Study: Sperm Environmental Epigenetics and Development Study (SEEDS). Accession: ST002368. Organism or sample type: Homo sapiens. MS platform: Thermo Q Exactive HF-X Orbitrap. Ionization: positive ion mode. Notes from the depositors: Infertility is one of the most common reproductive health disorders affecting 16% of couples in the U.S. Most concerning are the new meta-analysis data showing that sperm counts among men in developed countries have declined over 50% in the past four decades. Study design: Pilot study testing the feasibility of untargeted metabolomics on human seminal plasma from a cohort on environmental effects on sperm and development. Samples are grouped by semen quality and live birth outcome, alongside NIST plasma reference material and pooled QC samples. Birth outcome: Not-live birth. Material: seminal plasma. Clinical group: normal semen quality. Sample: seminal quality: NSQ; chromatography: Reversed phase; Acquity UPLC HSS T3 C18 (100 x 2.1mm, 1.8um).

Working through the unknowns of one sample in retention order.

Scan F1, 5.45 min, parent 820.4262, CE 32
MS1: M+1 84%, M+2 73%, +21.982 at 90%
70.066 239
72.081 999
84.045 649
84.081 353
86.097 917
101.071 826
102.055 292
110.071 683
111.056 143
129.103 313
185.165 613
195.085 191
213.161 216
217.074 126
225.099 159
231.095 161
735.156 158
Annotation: By mass alone: 111.056 C5H7N2O+, 110.071 C5H8N3+, 102.055 C4H8NO2+, 101.071 C4H9N2O+, 86.097 C5H12N+, 84.081 C5H10N+, 84.045 C4H6NO+, 72.081 C4H10N+, 70.066 C4H8N+. Possible markers: 110.071 (histidine immonium), 86.097 (leucine or isoleucine immonium), 84.081 (lysine or pipecolate immonium). No confident formula. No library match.

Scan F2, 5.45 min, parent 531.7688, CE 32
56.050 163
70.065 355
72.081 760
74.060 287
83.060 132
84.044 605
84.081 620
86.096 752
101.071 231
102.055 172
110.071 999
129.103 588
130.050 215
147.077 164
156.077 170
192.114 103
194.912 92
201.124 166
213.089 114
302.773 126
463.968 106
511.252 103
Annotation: By mass alone: 156.077 C6H10N3O2+, 147.077 C5H11N2O3+, 130.050 C5H8NO3+, 129.103 C6H13N2O+, 110.071 C5H8N3+, 102.055 C4H8NO2+, 101.071 C4H9N2O+, 86.096 C5H12N+, 84.081 C5H10N+, 84.044 C4H6NO+, 83.060 C4H7N2+, 74.060 C3H8NO+, 72.081 C4H10N+, 70.065 C4H8N+, 56.050 C3H6N+. Possible markers: 110.071 (histidine immonium), 86.096 (leucine or isoleucine immonium), 84.081 (lysine or pipecolate immonium). No confident formula. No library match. The spectrum may be mixed.

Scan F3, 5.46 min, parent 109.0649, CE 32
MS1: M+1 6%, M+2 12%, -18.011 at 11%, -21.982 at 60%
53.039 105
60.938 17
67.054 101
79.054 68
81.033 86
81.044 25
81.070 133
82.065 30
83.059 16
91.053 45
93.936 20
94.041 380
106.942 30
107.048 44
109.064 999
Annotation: Ion C7H9O+, likely [M+H]+ of C7H8O; structure open. (p = 0.84).
Peak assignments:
- 109.064: C7H9O+ precursor
- 94.041: C6H6O+•
- 91.053: C7H7+ (H2O lost)
- 81.070: C6H9+ (CO lost)
- 81.033: C5H5O+ (C2H4 lost)
- 79.054: C6H7+ (CH2O lost)
- 67.054: C5H7+ (C2H2O lost)
- 53.039: C4H5+ (C3H4O lost)

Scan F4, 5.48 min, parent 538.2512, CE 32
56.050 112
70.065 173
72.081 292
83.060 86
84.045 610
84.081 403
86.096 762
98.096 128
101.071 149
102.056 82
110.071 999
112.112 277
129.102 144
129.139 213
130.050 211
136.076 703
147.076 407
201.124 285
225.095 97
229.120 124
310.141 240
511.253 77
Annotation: Ion C24H36N5O9+, likely [M+H]+ of C24H35N5O9; structure open. (p = 0.73) The spectrum may be mixed.
Peak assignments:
- 310.141: C16H22O6+•
- 201.124: C9H17N2O3+
- 147.076: C5H11N2O3+
- 136.076: C8H10NO+
- 130.050: C5H8NO3+
- 129.139: C7H17N2+
- 129.102: C6H13N2O+
- 112.112: C7H14N+
- 110.071: C5H8N3+
- 102.056: C4H8NO2+
- 101.071: C4H9N2O+
- 98.096: C6H12N+
- 86.096: C5H12N+
- 84.081: C5H10N+
- 84.045: C4H6NO+
- 83.060: C4H7N2+
- 72.081: C4H10N+
- 70.065: C4H8N+
- 56.050: C3H6N+

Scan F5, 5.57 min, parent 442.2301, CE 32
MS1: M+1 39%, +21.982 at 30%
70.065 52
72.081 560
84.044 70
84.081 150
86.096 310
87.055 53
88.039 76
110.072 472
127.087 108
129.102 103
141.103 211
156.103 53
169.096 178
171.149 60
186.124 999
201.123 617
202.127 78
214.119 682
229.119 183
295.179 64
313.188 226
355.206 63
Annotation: Best ion formula, uncertain: C19H32N5O7+. (p = 0.78).
Peak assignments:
- 313.188: C14H25N4O4+ (C5H7NO3 lost)
- 229.119: C10H17N2O4+
- 214.119: C9H16N3O3+
- 201.123: C9H17N2O3+
- 186.124: C8H16N3O2+
- 171.149: C9H19N2O+
- 169.096: C8H13N2O2+
- 156.103: C8H14NO2+
- 141.103: C7H13N2O+
- 129.102: C6H13N2O+
- 127.087: C6H11N2O+
- 110.072: C5H8N3+
- 88.039: C3H6NO2+
- 87.055: C3H7N2O+
- 86.096: C5H12N+
- 84.081: C5H10N+
- 84.044: C4H6NO+
- 72.081: C4H10N+
- 70.065: C4H8N+

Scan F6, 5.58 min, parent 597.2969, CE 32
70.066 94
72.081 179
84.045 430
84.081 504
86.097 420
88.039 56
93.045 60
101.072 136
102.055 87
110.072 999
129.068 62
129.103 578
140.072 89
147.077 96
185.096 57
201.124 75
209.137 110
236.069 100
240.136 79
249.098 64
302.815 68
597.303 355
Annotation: By mass alone: 147.077 C5H11N2O3+, 129.103 C6H13N2O+, 110.072 C5H8N3+, 102.055 C4H8NO2+, 101.072 C4H9N2O+, 93.045 C5H5N2+, 88.039 C3H6NO2+, 86.097 C5H12N+, 84.081 C5H10N+, 84.045 C4H6NO+, 72.081 C4H10N+, 70.066 C4H8N+. Possible markers: 110.072 (histidine immonium), 86.097 (leucine or isoleucine immonium), 84.081 (lysine or pipecolate immonium). No confident formula. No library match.

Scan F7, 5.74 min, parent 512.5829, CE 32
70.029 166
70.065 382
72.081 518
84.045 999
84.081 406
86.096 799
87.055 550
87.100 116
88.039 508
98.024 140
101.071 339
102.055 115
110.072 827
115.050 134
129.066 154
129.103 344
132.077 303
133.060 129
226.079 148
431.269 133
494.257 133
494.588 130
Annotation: By mass alone: 129.103 C6H13N2O+, 129.066 C5H9N2O2+, 115.050 C4H7N2O2+, 110.072 C5H8N3+, 102.055 C4H8NO2+, 101.071 C4H9N2O+, 98.024 C4H4NO2+, 88.039 C3H6NO2+, 87.055 C3H7N2O+, 86.096 C5H12N+, 84.081 C5H10N+, 84.045 C4H6NO+, 72.081 C4H10N+, 70.065 C4H8N+, 70.029 C3H4NO+. Possible markers: 110.072 (histidine immonium), 84.081 (lysine or pipecolate immonium), 84.045 (glutamate or glutamine fragment). No confident formula. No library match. The spectrum may be mixed.

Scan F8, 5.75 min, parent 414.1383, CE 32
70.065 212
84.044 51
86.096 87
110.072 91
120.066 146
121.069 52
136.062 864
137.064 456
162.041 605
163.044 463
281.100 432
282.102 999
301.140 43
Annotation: By mass alone: 162.041 C6H4N5O+, 136.062 C5H6N5+, 120.066 C4H10NO3+, 110.072 C5H8N3+, 86.096 C5H12N+, 84.044 C4H6NO+, 70.065 C4H8N+. Possible markers: 136.062 (protonated adenine), 70.065 (proline immonium). No confident formula. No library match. The spectrum may be mixed.
